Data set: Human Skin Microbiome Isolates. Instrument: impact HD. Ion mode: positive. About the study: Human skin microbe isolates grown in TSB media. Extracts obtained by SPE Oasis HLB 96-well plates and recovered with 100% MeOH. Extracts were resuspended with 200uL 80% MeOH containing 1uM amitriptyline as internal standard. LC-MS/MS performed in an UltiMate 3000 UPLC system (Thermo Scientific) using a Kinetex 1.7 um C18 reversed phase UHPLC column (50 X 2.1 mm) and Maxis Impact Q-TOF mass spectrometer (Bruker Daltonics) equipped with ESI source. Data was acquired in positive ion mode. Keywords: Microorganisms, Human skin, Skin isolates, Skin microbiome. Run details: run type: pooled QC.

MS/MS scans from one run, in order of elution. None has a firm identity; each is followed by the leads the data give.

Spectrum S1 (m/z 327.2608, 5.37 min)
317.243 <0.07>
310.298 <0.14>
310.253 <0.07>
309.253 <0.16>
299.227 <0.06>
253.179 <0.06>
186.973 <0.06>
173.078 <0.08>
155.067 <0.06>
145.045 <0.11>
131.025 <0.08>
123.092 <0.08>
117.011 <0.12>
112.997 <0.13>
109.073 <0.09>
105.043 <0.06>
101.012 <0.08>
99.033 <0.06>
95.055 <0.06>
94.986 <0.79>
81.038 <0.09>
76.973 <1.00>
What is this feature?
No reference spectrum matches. No confident formula. By mass alone: 123.092 C7H11N2+.

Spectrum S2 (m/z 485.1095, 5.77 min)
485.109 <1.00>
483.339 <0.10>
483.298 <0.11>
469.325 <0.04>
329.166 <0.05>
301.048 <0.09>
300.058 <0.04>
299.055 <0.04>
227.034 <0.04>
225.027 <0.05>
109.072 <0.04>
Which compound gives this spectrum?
Reads as siloxane background ion. This scan alone may not settle the call. Estimated probability 0.93.

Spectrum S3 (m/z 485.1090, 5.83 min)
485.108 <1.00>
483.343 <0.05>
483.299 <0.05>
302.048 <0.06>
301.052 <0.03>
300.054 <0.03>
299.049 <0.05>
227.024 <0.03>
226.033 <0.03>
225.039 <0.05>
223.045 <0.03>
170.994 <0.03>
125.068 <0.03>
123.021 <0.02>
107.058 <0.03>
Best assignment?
Reads as siloxane background ion. This scan alone may not settle the call. Estimated probability 0.93.

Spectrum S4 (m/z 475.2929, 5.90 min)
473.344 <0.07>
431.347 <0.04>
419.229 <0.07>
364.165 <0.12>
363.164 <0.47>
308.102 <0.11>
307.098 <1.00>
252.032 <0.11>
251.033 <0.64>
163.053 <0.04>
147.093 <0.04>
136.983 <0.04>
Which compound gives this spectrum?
Best ion formula, uncertain: C26H35N8O+. This ion alone may not settle the call. Some main peaks are unassigned, so the spectrum may be mixed.

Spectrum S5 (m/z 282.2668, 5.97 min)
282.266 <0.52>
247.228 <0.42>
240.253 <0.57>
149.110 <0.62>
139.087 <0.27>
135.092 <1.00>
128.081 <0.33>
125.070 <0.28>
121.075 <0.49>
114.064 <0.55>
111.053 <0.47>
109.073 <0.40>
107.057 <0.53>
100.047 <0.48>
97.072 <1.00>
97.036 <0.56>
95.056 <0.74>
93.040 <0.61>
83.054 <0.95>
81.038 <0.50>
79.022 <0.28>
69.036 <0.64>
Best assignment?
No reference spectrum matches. No confident formula.

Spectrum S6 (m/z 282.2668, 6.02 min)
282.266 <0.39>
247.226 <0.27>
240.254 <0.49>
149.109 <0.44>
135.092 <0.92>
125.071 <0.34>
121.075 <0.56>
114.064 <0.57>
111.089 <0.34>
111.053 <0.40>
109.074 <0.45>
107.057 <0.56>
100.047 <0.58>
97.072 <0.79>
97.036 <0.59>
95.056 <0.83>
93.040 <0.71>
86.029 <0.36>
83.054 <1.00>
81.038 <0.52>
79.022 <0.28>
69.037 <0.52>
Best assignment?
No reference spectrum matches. No confident formula.

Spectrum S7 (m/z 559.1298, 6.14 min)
559.129 <1.00> "precursor"
557.405 <0.04>
556.412 <0.02>
358.059 <0.03>
357.060 <0.07>
355.063 <0.02>
301.085 <0.03>
301.046 <0.06>
299.050 <0.03>
286.997 <0.03>
283.251 <0.06>
281.041 <0.02>
225.049 <0.06>
224.053 <0.03>
223.045 <0.06> "C14H9NS+•"
105.042 <0.02>
Identity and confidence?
Best ion formula, uncertain: C26H25ClN6NaO3S+. This scan alone may not settle the call. Estimated probability 0.69.
Candidates for C26H25ClN6O3S [M+Na]+, with the chance of each: N#CCCN(C1CCCC1)S(=O)(=O)c1ccc(Nc2ncc3c(n2)-c2ccc(Cl)cc2NC(=O)C3)cc1 (0.08); [C-]#[N+]CCN(C1CCCC1)S(=O)(=O)c1ccc(Nc2ncc3c(n2)-c2ccc(Cl)cc2NC(=O)C3)cc1 (0.03); something else (0.89)

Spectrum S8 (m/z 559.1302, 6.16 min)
559.129 <1.00> "precursor"
557.394 <0.02>
373.096 <0.02>
358.057 <0.04>
357.062 <0.05>
356.060 <0.01>
355.059 <0.02>
311.282 <0.02>
301.045 <0.05>
300.056 <0.01>
299.052 <0.03> "C20H11OS+"
286.993 <0.02>
285.997 <0.02>
284.996 <0.01>
283.250 <0.01>
227.024 <0.01>
225.042 <0.04>
225.027 <0.04>
224.052 <0.02>
223.045 <0.04>
109.074 <0.01> "C4H10N2Na+"
97.073 <0.01> "C3H10N2Na+"
Which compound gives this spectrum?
Best ion formula, uncertain: C26H25ClN6NaO3S+. This scan alone may not settle the call. Estimated probability 0.69.
Candidates for C26H25ClN6O3S [M+Na]+, with the chance of each: N#CCCN(C1CCCC1)S(=O)(=O)c1ccc(Nc2ncc3c(n2)-c2ccc(Cl)cc2NC(=O)C3)cc1 (0.08); [C-]#[N+]CCN(C1CCCC1)S(=O)(=O)c1ccc(Nc2ncc3c(n2)-c2ccc(Cl)cc2NC(=O)C3)cc1 (0.03); something else (0.89)

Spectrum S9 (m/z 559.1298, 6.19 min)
559.130 <1.00> "precursor"
557.436 <0.01>
557.344 <0.01>
358.063 <0.04>
357.059 <0.04> "C22H13O3S+"
356.060 <0.03>
355.061 <0.02>
333.198 <0.01>
311.285 <0.01>
301.049 <0.04>
300.051 <0.02> "C13H12ClN3NaO2+"
299.045 <0.02>
286.994 <0.02> "C10H5ClN4NaO3+"
285.998 <0.01> "C11H6ClN3NaO3+"
285.000 <0.01>
283.037 <0.01>
266.986 <0.01>
227.027 <0.01>
226.047 <0.01>
226.028 <0.02> "C8H8N3O3S+"
225.028 <0.04>
223.046 <0.04> "C6H9ClN6Na+"
Annotation?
Best ion formula, uncertain: C26H25ClN6NaO3S+. This scan alone may not settle the call. Estimated probability 0.69.
Candidates for C26H25ClN6O3S [M+Na]+, with the chance of each: N#CCCN(C1CCCC1)S(=O)(=O)c1ccc(Nc2ncc3c(n2)-c2ccc(Cl)cc2NC(=O)C3)cc1 (0.08); [C-]#[N+]CCN(C1CCCC1)S(=O)(=O)c1ccc(Nc2ncc3c(n2)-c2ccc(Cl)cc2NC(=O)C3)cc1 (0.03); something else (0.89)

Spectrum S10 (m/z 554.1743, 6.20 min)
551.628 <0.18>
373.079 <0.09>
371.094 <0.16>
359.019 <0.10>
357.060 <0.26> "C19H16ClNO2S+•"
356.060 <0.32>
355.062 <1.00>
303.010 <0.09> "C13H8ClN4OS+"
301.048 <0.13> "C14H10ClN4O2+"
300.052 <0.24>
299.051 <0.73> "C14H16ClO3S+"
286.996 <0.08>
285.998 <0.16>
284.998 <0.51>
281.040 <0.15> "C14H14ClO2S+"
266.986 <0.15>
226.027 <0.13>
225.027 <0.51>
224.048 <0.18>
223.047 <0.82>
207.015 <0.10>
73.014 <0.08>
Best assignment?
Best ion formula, uncertain: C26H29ClN7O3S+. This ion alone may not settle the call. Estimated probability 0.63.

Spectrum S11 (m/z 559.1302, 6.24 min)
559.129 <1.00> "precursor"
557.383 <0.02>
373.088 <0.01>
361.016 <0.01>
358.062 <0.01>
357.058 <0.07>
356.064 <0.02>
355.058 <0.02>
311.286 <0.02>
302.051 <0.02> "C15H13ClN3S+"
301.052 <0.02>
300.049 <0.02>
299.050 <0.03>
286.995 <0.03>
284.998 <0.03>
283.037 <0.02>
266.987 <0.01>
227.025 <0.04>
226.027 <0.03>
225.043 <0.04>
224.046 <0.04>
223.047 <0.04>
Which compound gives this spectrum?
Best ion formula, uncertain: C26H25ClN6NaO3S+. This scan alone may not settle the call. Estimated probability 0.69.
Candidates for C26H25ClN6O3S [M+Na]+, with the chance of each: N#CCCN(C1CCCC1)S(=O)(=O)c1ccc(Nc2ncc3c(n2)-c2ccc(Cl)cc2NC(=O)C3)cc1 (0.08); [C-]#[N+]CCN(C1CCCC1)S(=O)(=O)c1ccc(Nc2ncc3c(n2)-c2ccc(Cl)cc2NC(=O)C3)cc1 (0.03); something else (0.89)

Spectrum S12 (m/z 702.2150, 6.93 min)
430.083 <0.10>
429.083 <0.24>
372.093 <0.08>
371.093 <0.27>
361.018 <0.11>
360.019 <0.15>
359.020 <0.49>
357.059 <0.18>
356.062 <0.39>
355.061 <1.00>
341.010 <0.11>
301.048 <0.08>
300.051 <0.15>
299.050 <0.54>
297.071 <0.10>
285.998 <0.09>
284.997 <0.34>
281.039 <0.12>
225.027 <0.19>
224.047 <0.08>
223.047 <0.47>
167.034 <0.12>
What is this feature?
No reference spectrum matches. Formula candidates: C32H36N3O15+ (score 0.33, explains 94%).

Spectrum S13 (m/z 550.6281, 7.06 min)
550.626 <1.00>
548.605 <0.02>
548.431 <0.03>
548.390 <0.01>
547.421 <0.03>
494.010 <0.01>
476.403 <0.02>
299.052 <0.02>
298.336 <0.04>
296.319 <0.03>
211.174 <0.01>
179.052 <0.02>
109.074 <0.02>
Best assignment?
Reads as inorganic or metal-containing ion. This scan alone may not settle the call. Estimated probability 0.72.

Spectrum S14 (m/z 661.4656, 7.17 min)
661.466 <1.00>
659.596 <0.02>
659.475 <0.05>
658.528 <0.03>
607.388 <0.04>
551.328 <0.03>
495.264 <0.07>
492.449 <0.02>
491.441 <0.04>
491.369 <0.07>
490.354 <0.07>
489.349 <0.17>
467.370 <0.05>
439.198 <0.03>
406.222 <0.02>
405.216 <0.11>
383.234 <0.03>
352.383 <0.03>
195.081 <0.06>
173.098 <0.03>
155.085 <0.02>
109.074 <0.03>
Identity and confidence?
Best ion formula, uncertain: C37H66NaO8+. This spectrum alone may not be enough to confirm it.

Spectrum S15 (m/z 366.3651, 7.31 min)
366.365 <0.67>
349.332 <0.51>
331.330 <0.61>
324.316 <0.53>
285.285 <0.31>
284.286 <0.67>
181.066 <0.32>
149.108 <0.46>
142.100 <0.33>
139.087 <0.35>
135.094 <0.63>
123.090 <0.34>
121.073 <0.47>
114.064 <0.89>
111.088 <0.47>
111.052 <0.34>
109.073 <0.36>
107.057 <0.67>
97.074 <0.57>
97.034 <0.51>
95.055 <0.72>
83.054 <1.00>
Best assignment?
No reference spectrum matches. No confident formula. Mass differences fit C3H6 to 324.316. By mass alone: 139.087 C7H11N2O+.

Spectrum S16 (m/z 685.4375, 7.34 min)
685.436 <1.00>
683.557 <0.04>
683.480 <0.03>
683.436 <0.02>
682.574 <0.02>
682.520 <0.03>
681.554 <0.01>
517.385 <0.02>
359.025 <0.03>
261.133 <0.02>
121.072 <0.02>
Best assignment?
Best ion formula, uncertain: C37H67O7P2+. This scan alone may not settle the call.

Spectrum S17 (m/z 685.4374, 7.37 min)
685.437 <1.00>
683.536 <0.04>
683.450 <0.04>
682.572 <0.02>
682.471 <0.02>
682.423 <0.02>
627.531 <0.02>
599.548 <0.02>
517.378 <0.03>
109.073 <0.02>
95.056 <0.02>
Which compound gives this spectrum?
Best ion formula, uncertain: C37H67O7P2+. This scan alone may not settle the call.

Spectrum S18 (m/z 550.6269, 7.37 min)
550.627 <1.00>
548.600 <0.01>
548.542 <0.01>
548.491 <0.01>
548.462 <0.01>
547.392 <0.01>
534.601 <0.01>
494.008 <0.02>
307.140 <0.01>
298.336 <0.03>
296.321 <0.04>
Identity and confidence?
Reads as inorganic or metal-containing ion. This scan alone may not settle the call. Estimated probability 0.78.

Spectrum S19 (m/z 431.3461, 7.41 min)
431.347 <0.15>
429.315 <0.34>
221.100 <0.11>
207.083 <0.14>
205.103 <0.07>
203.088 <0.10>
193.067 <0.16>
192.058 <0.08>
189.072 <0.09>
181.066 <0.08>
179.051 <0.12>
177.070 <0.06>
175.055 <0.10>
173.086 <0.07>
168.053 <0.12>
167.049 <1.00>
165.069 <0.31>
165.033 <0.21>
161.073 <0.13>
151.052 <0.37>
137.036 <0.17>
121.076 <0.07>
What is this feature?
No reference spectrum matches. No confident formula. By mass alone: 121.076 C7H9N2+.

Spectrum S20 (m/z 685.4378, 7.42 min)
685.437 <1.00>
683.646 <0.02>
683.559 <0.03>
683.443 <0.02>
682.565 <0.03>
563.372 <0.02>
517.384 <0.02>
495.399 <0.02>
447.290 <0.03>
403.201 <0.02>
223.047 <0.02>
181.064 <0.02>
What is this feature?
The ion is C42H63NaO4P+. This ion alone may not settle the call.

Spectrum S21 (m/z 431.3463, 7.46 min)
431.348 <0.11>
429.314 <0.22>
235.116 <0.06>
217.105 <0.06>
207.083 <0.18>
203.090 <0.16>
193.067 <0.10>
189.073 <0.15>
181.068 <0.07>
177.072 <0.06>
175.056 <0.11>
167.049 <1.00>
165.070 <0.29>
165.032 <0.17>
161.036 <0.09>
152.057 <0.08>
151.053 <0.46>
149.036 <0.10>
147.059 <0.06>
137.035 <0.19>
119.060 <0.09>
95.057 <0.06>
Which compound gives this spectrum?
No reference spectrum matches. No confident formula. By mass alone: 119.060 C7H7N2+.

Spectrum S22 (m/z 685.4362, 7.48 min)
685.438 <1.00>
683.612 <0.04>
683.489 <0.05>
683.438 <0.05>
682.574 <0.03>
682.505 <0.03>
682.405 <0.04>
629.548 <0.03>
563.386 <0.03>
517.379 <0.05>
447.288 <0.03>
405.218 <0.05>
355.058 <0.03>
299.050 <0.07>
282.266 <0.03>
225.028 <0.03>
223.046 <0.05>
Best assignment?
The ion is C42H63NaO4P+. This ion alone may not settle the call.
